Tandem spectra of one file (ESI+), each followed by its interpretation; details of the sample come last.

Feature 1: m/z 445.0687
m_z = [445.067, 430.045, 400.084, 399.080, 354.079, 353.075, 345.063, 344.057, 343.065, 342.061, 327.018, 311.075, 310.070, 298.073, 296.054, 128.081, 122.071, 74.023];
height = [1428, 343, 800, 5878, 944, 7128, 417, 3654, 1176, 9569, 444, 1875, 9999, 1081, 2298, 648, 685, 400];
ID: Ranked ion formulas (unconfirmed): C20H17N2O8S+ (score 0.70, explains 84%). If right, neutral C20H16N2O8S, [M+H]+. If C20H17N2O8S+: fragments: 399.080 C19H15N2O8+, 353.075 C18H13N2O6+, 344.057 C17H14NO5S+, 342.061 C17H12NO7+, 310.070 C17H12NO5+, 296.054 C16H10NO5+, 74.023 C2H4NO2+. tR 3.4 min.

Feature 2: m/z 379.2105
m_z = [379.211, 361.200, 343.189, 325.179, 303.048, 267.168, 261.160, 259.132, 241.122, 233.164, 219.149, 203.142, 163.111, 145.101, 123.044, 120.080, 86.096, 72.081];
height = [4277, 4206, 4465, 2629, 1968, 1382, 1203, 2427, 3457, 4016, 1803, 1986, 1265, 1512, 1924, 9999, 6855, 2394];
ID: Losses from the precursor: H2O to 361.200, 2 H2O to 343.189, 3 H2O to 325.179. Low-mass fragments fit 163.111 C11H15O+, 145.101 C11H13+, 123.044 C7H7O2+, 120.080 C8H10N+, 86.096 C5H12N+, 72.081 C4H10N+. tR 3.5 min.

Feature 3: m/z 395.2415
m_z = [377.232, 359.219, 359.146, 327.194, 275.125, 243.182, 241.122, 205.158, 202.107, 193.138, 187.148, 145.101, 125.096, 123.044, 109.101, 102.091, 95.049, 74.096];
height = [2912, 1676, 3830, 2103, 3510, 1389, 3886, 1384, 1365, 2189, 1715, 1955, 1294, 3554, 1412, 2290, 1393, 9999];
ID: Likely formula C22H34O6 ([M+H]+, ion C22H35O6+). tR 3.6 min.

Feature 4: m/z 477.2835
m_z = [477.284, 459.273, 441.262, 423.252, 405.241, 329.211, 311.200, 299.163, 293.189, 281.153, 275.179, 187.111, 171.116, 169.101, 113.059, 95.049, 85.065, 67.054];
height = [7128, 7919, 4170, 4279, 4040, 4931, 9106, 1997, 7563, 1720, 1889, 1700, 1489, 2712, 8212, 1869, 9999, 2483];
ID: Likely formula C27H40O7 ([M+H]+, ion C27H41O7+). tR 3.8 min.
Annotated peaks: 477.284 = precursor; 459.273 = C27H39O6+; 441.262 = C27H37O5+; 423.252 = C27H35O4+; 405.241 = C27H33O3+; 329.211 = C21H29O3+; 311.200 = C21H27O2+; 299.163 = C19H23O3+; 187.111 = C13H15O+; 171.116 = C13H15+; 169.101 = C13H13+; 113.059 = C6H9O2+; 95.049 = C6H7O+; 85.065 = C5H9O+; 67.054 = C5H7+

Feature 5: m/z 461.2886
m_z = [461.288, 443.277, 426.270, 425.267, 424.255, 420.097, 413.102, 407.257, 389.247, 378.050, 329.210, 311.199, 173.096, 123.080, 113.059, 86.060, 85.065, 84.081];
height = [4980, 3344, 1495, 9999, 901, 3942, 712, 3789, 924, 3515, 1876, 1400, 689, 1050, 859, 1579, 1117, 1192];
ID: Losses from the precursor: H2O to 443.277, 2 H2O to 425.267, 3 H2O to 407.257. Low-mass fragments fit 123.080 C8H11O+, 113.059 C6H9O2+, 86.060 C4H8NO+, 85.065 C5H9O+, 84.081 C5H10N+. tR 3.8 min.

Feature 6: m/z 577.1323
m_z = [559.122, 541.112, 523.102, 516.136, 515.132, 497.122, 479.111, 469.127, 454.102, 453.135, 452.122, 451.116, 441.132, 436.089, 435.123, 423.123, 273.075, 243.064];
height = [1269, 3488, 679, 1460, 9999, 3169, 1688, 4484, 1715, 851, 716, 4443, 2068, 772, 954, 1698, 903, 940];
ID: Tentatively COc1cc(O)c2c(c1)C1=C(c3c(O)c(O)cc(C)c3-c3cc(OC)cc(O)c3C(=O)O)C(=O)C(O)=CC1(C)OC2=O (C30H24O12, [M+H]+). tR 3.9 min.
Annotated peaks: 559.122 = C30H23O11+; 541.112 = C30H21O10+; 523.102 = C30H19O9+; 515.132 = C29H23O9+; 497.122 = C29H21O8+; 479.111 = C29H19O7+; 469.127 = C28H21O7+; 454.102 = C27H18O7+•; 451.116 = C28H19O6+; 441.132 = C27H21O6+; 435.123 = C28H19O5+; 423.123 = C27H19O5+; 273.075 = C15H13O5+; 243.064 = C14H11O4+
Chance of each structure for C30H24O12 [M+H]+: COc1cc(O)c2c(c1)C1=C(c3c(O)c(O)cc(C)c3-c3cc(OC)cc(O)c3C(=O)O)C(=O)C(O)=CC1(C)OC2=O: 57%; something else: 43%

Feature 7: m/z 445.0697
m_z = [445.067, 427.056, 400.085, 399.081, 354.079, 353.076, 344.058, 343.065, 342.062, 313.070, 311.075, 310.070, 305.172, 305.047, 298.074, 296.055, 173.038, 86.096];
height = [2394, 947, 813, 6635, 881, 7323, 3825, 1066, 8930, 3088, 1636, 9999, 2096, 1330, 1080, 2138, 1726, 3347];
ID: Low-mass fragments fit 86.096 C5H12N+. Ranked ion formulas (unconfirmed): C20H17N2O8S+ (score 0.13, explains 81%). tR 3.9 min.

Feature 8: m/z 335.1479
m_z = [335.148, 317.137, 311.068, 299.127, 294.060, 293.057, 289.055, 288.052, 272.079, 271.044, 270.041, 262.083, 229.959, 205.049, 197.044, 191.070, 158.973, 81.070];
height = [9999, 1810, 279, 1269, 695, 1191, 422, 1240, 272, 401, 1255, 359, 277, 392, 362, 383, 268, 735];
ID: Likely formula C18H22O6 ([M+H]+, ion C18H23O6+). tR 3.9 min.
Annotated peaks: 335.148 = precursor; 317.137 = C18H21O5+; 299.127 = C18H19O4+; 262.083 = C14H14O5+•; 205.049 = C11H9O4+; 197.044 = C9H9O5+; 191.070 = C11H11O3+; 81.070 = C6H9+

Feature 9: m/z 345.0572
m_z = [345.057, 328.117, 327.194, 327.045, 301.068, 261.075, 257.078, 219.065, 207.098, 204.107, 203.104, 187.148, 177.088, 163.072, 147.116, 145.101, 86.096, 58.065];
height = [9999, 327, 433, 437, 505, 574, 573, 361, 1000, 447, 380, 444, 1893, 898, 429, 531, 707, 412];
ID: Losses from the precursor: CO2 to 301.068. Low-mass fragments fit 86.096 C5H12N+, 58.065 C3H8N+. tR 4.0 min.

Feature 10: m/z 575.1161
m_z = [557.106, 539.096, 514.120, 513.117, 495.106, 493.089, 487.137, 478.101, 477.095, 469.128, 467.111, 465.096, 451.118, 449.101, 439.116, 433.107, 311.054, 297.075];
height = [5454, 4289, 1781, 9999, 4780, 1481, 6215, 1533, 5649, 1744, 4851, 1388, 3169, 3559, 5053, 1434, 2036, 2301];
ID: Likely formula C30H22O12 ([M+H]+, ion C30H23O12+). tR 4.0 min.
Annotated peaks: 557.106 = C30H21O11+; 539.096 = C30H19O10+; 513.117 = C29H21O9+; 495.106 = C29H19O8+; 493.089 = C29H17O8+; 487.137 = C28H23O8+; 477.095 = C29H17O7+; 469.128 = C28H21O7+; 467.111 = C28H19O7+; 465.096 = C28H17O7+; 449.101 = C28H17O6+; 439.116 = C27H19O6+; 433.107 = C28H17O5+; 311.054 = C17H11O6+; 297.075 = C17H13O5+

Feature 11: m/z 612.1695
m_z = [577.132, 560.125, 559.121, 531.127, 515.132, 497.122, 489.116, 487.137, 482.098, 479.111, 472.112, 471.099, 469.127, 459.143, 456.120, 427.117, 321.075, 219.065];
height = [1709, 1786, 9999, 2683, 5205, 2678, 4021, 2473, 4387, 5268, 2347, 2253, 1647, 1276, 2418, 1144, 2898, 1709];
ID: Best ion formula, uncertain: C30H30NO13+. tR 4.0 min.
Annotated peaks: 577.132 = C30H25O12+; 559.121 = C30H23O11+; 531.127 = C29H23O10+; 515.132 = C29H23O9+; 497.122 = C29H21O8+; 489.116 = C27H21O9+; 487.137 = C28H23O8+; 482.098 = C28H18O8+•; 479.111 = C29H19O7+; 472.112 = C27H20O8+•; 471.099 = C19H21NO13+•; 469.127 = C28H21O7+; 459.143 = C27H23O7+; 456.120 = C27H20O7+•; 427.117 = C26H19O6+; 321.075 = C19H13O5+; 219.065 = C12H11O4+

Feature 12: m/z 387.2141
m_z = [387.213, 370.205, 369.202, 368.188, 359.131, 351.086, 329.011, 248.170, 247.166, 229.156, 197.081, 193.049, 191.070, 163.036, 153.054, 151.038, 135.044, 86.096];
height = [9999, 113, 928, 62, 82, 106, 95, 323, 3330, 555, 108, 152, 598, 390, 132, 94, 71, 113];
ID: Likely formula C21H32O5 ([M+Na]+, ion C21H32NaO5+). tR 4.0 min.
Annotated peaks: 387.213 = precursor; 369.202 = C21H30NaO4+; 247.166 = C14H24NaO2+; 229.156 = C14H22NaO+; 193.049 = C10H9O4+; 191.070 = C11H11O3+; 163.036 = C7H8NaO3+
Chance of each structure for C21H32O5 [M+Na]+: BCA 2, CC(=CCCC(C)C1=CCC(C)(O)C1CC1=C(O)C(O)CCC1=O)CO: 8%; Talarolutin B, CC1CC(=O)C2=C(O1)OC1(C)CCC3C(C)(C)C(O)CC(O)C3(C)C1C2: 7%; Tricycloalternarene 6a, CC(CCC(O)C(C)(C)O)C1=CCC2(C)OC3=C(CC12)C(=O)CCC3O: 4%; something else: 81%

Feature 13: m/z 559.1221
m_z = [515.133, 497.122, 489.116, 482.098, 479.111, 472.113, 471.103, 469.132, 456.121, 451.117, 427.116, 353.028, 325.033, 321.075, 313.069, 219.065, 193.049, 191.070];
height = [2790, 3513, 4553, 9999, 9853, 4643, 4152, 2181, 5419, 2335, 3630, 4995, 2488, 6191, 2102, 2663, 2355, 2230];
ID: Best ion formula, uncertain: C30H23O11+. This ion alone may not settle the call. tR 4.1 min.
Annotated peaks: 515.133 = C29H23O9+; 497.122 = C29H21O8+; 489.116 = C27H21O9+; 482.098 = C28H18O8+•; 479.111 = C29H19O7+; 472.113 = C27H20O8+•; 456.121 = C27H20O7+•; 451.117 = C28H19O6+; 427.116 = C26H19O6+; 325.033 = C17H9O7+; 321.075 = C19H13O5+; 313.069 = C17H13O6+; 219.065 = C12H11O4+; 193.049 = C10H9O4+; 191.070 = C11H11O3+

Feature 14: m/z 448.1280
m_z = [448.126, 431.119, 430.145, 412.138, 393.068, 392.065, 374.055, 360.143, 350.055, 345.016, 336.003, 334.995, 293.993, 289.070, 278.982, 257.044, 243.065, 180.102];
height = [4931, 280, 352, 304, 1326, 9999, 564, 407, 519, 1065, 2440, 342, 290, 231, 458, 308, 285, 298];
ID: Losses from the precursor: C4H8 to 392.065. Ranked ion formulas (unconfirmed): C18H28NO8P2+ (score 0.23, explains 73%). tR 4.1 min.

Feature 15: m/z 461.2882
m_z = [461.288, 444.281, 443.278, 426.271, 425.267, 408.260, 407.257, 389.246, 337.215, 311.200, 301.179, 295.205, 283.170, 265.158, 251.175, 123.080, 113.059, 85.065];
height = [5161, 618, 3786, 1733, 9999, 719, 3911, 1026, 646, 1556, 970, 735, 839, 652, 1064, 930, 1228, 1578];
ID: Likely formula C27H40O6 ([M+H]+, ion C27H41O6+). tR 4.2 min.
Annotated peaks: 461.288 = precursor; 443.278 = C27H39O5+; 425.267 = C27H37O4+; 407.257 = C27H35O3+; 389.246 = C27H33O2+; 311.200 = C21H27O2+; 301.179 = C19H25O3+; 295.205 = C21H27O+; 123.080 = C8H11O+; 113.059 = C6H9O2+; 85.065 = C5H9O+

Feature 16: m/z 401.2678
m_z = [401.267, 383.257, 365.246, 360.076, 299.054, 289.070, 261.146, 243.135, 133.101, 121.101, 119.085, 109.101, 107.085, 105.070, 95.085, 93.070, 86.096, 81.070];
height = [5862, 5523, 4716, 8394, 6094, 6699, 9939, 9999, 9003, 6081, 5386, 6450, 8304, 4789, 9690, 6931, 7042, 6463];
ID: Losses from the precursor: H2O to 383.257, 2 H2O to 365.246. Low-mass fragments fit 133.101 C10H13+, 121.101 C9H13+, 119.085 C9H11+, 109.101 C8H13+, 107.085 C8H11+, 105.070 C8H9+, 95.085 C7H11+, 93.070 C7H9+, 86.096 C5H12N+, 81.070 C6H9+. tR 4.2 min.

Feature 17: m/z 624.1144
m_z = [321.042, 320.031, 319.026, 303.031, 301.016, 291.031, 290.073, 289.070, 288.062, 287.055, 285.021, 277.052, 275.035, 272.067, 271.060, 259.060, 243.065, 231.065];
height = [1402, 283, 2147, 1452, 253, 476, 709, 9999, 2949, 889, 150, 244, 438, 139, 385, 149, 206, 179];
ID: Likely formula C30H22O12S ([M+NH4]+, ion C30H26NO12S+). tR 4.2 min.
Annotated peaks: 321.042 = C15H13O6S+; 319.026 = C15H11O6S+; 303.031 = C15H11O5S+; 291.031 = C14H11O5S+; 289.070 = C15H13O6+; 288.062 = C15H12O6+•; 287.055 = C15H11O6+

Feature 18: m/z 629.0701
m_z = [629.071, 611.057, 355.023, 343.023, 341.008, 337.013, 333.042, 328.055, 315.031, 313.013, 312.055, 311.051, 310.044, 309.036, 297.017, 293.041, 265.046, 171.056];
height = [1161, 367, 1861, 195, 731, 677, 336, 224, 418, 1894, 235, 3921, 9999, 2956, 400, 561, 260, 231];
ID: Best ion formula, uncertain: C30H22NaO12S+. tR 4.2 min.

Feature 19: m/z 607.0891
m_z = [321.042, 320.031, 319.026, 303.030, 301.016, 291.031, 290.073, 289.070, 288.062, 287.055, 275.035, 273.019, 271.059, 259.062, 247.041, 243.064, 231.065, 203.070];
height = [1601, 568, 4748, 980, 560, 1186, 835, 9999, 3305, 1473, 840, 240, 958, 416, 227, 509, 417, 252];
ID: Best ion formula, uncertain: C30H23O12S+. tR 4.2 min.
Annotated peaks: 321.042 = C15H13O6S+; 319.026 = C15H11O6S+; 303.030 = C15H11O5S+; 301.016 = C15H9O5S+; 291.031 = C14H11O5S+; 289.070 = C15H13O6+; 288.062 = C15H12O6+•; 287.055 = C15H11O6+; 271.059 = C15H11O5+; 243.064 = C14H11O4+; 231.065 = C13H11O4+

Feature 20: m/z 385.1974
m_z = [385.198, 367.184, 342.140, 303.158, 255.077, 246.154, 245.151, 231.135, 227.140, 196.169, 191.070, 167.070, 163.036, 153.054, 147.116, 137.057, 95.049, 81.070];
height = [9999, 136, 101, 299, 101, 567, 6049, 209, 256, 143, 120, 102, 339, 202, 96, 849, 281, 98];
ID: Likely formula C21H30O5 ([M+Na]+, ion C21H30NaO5+). tR 4.3 min.
Annotated peaks: 385.198 = precursor; 303.158 = C18H23O4+; 245.151 = C14H22NaO2+; 227.140 = C14H20NaO+; 163.036 = C7H8NaO3+; 137.057 = C6H10NaO2+; 95.049 = C6H7O+

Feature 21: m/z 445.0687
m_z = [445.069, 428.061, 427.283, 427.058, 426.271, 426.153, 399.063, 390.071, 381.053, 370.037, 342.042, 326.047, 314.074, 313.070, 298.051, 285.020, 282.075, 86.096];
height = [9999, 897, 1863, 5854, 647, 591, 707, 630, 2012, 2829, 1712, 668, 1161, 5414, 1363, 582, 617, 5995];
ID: Best ion formula, uncertain: C20H17N2O8S+. A better scan would help confirm this. tR 4.3 min.
Annotated peaks: 445.069 = precursor; 427.058 = C20H15N2O7S+; 399.063 = C19H15N2O6S+; 381.053 = C19H13N2O5S+; 370.037 = C18H12NO6S+; 342.042 = C17H12NO5S+; 326.047 = C17H12NO4S+; 313.070 = C17H13O6+; 285.020 = C15H9O4S+; 282.075 = C16H12NO4+

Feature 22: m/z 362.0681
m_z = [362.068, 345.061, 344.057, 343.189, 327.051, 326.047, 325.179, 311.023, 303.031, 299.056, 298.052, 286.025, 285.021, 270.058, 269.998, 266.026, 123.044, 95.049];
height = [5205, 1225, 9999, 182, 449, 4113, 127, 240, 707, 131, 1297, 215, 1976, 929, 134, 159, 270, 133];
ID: Likely formula C17H15NO6S ([M+H]+, ion C17H16NO6S+). tR 4.3 min.
Annotated peaks: 362.068 = precursor; 344.057 = C17H14NO5S+; 326.047 = C17H12NO4S+; 303.031 = C15H11O5S+; 298.052 = C16H12NO3S+; 285.021 = C15H9O4S+; 270.058 = C15H12NO2S+

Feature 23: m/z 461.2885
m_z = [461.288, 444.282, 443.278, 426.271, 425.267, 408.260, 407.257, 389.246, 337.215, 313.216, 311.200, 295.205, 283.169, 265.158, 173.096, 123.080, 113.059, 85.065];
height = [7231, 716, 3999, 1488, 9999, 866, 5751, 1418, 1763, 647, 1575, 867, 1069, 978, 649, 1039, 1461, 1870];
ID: Likely formula C27H40O6 ([M+H]+, ion C27H41O6+). Class: Steroids and steroid derivatives. tR 4.3 min.
Annotated peaks: 461.288 = precursor; 443.278 = C27H39O5+; 425.267 = C27H37O4+; 407.257 = C27H35O3+; 389.246 = C27H33O2+; 313.216 = C21H29O2+; 311.200 = C21H27O2+; 295.205 = C21H27O+; 283.169 = C19H23O2+; 173.096 = C12H13O+; 123.080 = C8H11O+; 113.059 = C6H9O2+; 85.065 = C5H9O+

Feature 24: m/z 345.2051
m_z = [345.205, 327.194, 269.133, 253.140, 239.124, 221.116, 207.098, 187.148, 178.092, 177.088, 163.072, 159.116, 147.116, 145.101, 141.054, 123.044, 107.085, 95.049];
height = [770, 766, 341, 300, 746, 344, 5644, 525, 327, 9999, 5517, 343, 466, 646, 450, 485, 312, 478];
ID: Composition C21H29O4+; not identified further. A better scan would help confirm this. Much of the strong signal is not assigned to this ion. tR 4.4 min.

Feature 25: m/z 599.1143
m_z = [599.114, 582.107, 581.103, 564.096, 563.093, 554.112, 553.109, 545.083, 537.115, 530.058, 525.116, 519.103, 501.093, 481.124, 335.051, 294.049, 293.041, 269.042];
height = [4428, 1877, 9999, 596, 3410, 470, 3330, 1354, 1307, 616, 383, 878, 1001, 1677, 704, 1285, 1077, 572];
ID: Likely formula C30H24O12 ([M+Na]+, ion C30H24NaO12+). tR 4.4 min.
Annotated peaks: 599.114 = precursor; 581.103 = C30H22NaO11+; 553.109 = C29H22NaO10+; 537.115 = C29H22NaO9+; 519.103 = C29H20NaO8+; 481.124 = C27H22NaO7+; 335.051 = C17H12NaO6+; 294.049 = C15H11NaO5+•; 293.041 = C15H10NaO5+; 269.042 = C13H10NaO5+

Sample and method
Organism: Alternaria
Mass spectrometer: Q Exactive
Study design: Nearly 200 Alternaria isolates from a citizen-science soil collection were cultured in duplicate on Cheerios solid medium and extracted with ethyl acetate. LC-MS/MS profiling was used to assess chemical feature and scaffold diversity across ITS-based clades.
Sample: extract: ethyl acetate; time: 3 weeks; material: fungal culture extract; method: C18 reverse phase, positive ESI, Q Exactive
Data set: Chemical and Genetic Fungal Diversity
Keywords: LCMS, ALTERNARIA
